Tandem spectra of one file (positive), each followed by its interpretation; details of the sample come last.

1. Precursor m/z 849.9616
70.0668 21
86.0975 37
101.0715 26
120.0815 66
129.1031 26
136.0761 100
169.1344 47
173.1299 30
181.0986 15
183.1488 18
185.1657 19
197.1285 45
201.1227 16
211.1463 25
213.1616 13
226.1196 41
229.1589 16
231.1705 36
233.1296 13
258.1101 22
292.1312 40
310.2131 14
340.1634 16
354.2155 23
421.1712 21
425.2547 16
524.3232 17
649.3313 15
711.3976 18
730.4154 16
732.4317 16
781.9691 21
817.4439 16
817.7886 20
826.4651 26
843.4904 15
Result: Fragments with one fitting formula: 169.1344 C9H17N2O+, 129.1031 C6H13N2O+, 120.0815 C8H10N+, 101.0715 C4H9N2O+, 86.0975 C5H12N+. Commonly read as 120.0815 (phenylalanine immonium), 86.0975 (leucine or isoleucine immonium), though other structures fit. tR 5.0 min.

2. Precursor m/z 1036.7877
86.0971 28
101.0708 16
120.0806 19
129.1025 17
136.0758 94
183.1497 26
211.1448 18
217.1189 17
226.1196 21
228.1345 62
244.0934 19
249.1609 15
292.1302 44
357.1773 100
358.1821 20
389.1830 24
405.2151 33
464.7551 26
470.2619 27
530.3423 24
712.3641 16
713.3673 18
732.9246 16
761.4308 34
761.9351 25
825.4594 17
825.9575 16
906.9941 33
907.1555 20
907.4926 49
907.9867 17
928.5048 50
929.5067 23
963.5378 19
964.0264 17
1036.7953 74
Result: Fragments with one fitting formula: 120.0806 C8H10N+, 101.0708 C4H9N2O+, 86.0971 C5H12N+. Commonly read as 120.0806 (phenylalanine immonium), 86.0971 (leucine or isoleucine immonium), though other structures fit. tR 5.0 min.

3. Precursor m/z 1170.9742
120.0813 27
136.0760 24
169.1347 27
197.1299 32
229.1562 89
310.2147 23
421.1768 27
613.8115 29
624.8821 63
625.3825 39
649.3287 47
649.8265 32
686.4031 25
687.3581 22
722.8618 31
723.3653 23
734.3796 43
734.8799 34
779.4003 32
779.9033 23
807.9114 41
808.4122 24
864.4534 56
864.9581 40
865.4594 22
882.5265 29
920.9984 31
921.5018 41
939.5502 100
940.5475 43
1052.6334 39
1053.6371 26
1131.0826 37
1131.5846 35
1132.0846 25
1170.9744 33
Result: Fragments with one fitting formula: 169.1347 C9H17N2O+, 120.0813 C8H10N+. Commonly read as 120.0813 (phenylalanine immonium), though other structures fit. tR 5.1 min.

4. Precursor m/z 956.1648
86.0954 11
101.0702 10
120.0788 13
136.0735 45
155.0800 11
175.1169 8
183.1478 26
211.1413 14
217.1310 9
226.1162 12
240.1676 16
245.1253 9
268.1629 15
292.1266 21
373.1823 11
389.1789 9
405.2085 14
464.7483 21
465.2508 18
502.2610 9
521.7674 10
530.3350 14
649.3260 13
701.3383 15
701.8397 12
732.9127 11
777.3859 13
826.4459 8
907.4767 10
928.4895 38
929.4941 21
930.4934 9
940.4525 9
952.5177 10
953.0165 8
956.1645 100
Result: Fragments with one fitting formula: 101.0702 C4H9N2O+, 86.0954 C5H12N+. Commonly read as 86.0954 (leucine or isoleucine immonium), though other structures fit. tR 4.9 min.

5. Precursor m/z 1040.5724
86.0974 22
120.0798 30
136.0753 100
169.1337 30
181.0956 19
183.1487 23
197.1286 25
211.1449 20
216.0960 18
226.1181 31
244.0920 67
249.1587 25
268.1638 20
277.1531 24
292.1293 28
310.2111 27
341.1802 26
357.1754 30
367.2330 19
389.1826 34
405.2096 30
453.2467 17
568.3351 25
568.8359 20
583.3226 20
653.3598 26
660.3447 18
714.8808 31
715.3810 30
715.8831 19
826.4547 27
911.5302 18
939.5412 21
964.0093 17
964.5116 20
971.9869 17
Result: Neutral losses: C5H7NO3 to 911.5302. Fragments with one fitting formula: 86.0974 C5H12N+. Commonly read as 86.0974 (leucine or isoleucine immonium), though other structures fit. tR 4.9 min.

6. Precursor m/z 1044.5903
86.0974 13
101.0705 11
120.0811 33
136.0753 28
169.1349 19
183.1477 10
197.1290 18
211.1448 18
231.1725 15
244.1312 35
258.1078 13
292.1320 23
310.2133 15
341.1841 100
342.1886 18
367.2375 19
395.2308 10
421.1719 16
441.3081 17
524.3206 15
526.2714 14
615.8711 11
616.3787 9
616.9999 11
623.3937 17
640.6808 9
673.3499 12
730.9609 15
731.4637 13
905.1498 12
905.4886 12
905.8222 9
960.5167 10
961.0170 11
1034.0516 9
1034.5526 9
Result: Fragments with one fitting formula: 120.0811 C8H10N+, 101.0705 C4H9N2O+, 86.0974 C5H12N+. Commonly read as 120.0811 (phenylalanine immonium), though other structures fit. tR 5.1 min.

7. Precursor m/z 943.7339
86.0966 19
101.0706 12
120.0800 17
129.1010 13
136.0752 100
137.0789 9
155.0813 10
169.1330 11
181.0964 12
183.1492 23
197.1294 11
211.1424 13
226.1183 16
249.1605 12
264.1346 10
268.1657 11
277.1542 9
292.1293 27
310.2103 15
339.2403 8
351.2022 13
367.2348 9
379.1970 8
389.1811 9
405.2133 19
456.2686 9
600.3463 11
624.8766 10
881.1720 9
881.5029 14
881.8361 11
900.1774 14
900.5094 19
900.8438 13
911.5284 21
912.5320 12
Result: Fragments with one fitting formula: 101.0706 C4H9N2O+, 86.0966 C5H12N+. Commonly read as 86.0966 (leucine or isoleucine immonium), though other structures fit. tR 5.0 min.

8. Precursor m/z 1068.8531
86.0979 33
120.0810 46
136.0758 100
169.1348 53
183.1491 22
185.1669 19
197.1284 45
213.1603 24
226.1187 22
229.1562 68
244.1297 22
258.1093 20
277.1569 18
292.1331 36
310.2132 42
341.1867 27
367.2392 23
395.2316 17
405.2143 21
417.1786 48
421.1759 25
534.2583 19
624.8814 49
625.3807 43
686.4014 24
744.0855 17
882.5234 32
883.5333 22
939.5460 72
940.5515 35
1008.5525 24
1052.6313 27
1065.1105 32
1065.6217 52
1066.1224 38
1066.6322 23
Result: Fragments with one fitting formula: 169.1348 C9H17N2O+, 120.0810 C8H10N+. Commonly read as 120.0810 (phenylalanine immonium), though other structures fit. tR 5.0 min.

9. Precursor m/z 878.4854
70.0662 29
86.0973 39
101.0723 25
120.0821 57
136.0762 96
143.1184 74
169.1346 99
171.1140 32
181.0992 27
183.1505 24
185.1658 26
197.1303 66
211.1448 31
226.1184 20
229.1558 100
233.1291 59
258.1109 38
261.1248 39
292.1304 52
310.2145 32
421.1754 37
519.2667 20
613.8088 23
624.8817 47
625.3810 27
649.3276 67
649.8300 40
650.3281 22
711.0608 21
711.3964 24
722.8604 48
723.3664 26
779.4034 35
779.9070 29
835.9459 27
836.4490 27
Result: Fragments with one fitting formula: 169.1346 C9H17N2O+, 86.0973 C5H12N+, 70.0662 C4H8N+. Commonly read as 86.0973 (leucine or isoleucine immonium), 70.0662 (proline immonium), though other structures fit. tR 5.1 min.

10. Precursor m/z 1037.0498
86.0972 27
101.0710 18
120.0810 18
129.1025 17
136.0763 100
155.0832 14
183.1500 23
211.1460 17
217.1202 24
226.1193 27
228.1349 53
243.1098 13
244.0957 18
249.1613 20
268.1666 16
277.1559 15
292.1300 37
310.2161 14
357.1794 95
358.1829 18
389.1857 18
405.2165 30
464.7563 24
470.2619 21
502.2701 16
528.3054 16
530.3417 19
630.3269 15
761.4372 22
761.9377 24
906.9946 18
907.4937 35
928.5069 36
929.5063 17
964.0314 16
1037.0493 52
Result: Fragments with one fitting formula: 136.0763 C8H10NO+, 120.0810 C8H10N+, 101.0710 C4H9N2O+, 86.0972 C5H12N+. Commonly read as 136.0763 (tyrosine immonium), 120.0810 (phenylalanine immonium), 86.0972 (leucine or isoleucine immonium), though other structures fit. tR 5.0 min.

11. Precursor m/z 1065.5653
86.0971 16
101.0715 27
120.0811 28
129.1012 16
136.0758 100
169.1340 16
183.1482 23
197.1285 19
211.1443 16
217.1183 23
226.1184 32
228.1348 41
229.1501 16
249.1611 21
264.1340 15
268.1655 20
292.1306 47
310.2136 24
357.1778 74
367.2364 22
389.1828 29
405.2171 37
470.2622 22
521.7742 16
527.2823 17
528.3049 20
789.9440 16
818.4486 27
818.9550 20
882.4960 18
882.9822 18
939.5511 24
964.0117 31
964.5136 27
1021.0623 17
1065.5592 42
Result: Fragments with one fitting formula: 120.0811 C8H10N+, 101.0715 C4H9N2O+, 86.0971 C5H12N+. Commonly read as 120.0811 (phenylalanine immonium), 86.0971 (leucine or isoleucine immonium), though other structures fit. tR 5.0 min.

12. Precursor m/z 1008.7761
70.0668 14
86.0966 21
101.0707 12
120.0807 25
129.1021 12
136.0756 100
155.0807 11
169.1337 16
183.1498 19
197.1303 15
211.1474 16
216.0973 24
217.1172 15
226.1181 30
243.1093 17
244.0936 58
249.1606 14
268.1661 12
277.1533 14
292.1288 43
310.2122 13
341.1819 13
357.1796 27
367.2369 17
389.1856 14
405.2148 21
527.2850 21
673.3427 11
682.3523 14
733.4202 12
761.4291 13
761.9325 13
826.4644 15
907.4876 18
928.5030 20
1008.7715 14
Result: Fragments with one fitting formula: 120.0807 C8H10N+, 101.0707 C4H9N2O+, 86.0966 C5H12N+. Commonly read as 120.0807 (phenylalanine immonium), 86.0966 (leucine or isoleucine immonium), though other structures fit. tR 5.0 min.

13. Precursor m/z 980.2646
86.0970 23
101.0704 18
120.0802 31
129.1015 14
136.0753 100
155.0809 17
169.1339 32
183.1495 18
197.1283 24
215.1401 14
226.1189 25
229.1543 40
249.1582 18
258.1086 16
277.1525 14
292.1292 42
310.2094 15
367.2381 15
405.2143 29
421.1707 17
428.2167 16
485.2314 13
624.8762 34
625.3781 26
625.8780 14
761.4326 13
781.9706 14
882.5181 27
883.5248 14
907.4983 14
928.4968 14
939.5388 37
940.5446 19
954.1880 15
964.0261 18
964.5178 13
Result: Fragments with one fitting formula: 101.0704 C4H9N2O+, 86.0970 C5H12N+. Commonly read as 86.0970 (leucine or isoleucine immonium), though other structures fit. tR 5.0 min.

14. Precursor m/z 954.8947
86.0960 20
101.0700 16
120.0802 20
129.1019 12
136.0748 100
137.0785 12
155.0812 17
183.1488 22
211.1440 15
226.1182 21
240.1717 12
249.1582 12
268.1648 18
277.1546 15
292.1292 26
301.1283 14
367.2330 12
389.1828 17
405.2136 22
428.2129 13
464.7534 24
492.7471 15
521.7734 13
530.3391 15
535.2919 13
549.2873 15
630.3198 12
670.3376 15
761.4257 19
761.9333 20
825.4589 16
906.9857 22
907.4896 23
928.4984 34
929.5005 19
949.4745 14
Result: Fragments with one fitting formula: 101.0700 C4H9N2O+, 86.0960 C5H12N+. Commonly read as 86.0960 (leucine or isoleucine immonium), though other structures fit. tR 4.9 min.

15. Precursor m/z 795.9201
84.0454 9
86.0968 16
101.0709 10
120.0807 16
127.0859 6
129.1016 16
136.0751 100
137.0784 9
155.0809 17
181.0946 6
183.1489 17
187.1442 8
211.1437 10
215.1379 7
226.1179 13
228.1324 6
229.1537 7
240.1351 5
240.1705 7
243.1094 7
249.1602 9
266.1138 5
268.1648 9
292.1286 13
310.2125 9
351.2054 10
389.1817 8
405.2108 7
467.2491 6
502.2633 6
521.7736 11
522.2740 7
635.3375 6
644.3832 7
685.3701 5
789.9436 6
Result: Fragments with one fitting formula: 120.0807 C8H10N+, 101.0709 C4H9N2O+, 86.0968 C5H12N+, 84.0454 C4H6NO+. Commonly read as 120.0807 (phenylalanine immonium), 86.0968 (leucine or isoleucine immonium), though other structures fit. tR 5.0 min.

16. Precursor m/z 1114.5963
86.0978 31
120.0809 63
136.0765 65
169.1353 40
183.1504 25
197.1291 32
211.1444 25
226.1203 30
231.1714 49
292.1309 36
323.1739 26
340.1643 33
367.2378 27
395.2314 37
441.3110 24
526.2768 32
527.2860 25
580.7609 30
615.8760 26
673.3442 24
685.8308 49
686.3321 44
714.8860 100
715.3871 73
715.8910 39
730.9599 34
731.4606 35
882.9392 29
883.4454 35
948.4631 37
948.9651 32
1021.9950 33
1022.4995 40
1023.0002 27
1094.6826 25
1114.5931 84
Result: Fragments with one fitting formula: 136.0765 C8H10NO+, 120.0809 C8H10N+. Commonly read as 136.0765 (tyrosine immonium), 120.0809 (phenylalanine immonium), though other structures fit. tR 5.1 min.

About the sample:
Source given for the study: food metagenome
Mass spectrometer: maXis
Preparation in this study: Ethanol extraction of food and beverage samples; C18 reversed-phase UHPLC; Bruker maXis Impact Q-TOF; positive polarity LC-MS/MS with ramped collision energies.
Run details: method: C18 RP-UHPLC, Bruker maXis Impact Q-TOF, positive mode LC-MS/MS; extract: ethanol; material: food and beverage
Title: Global Foodomics dataset 3500
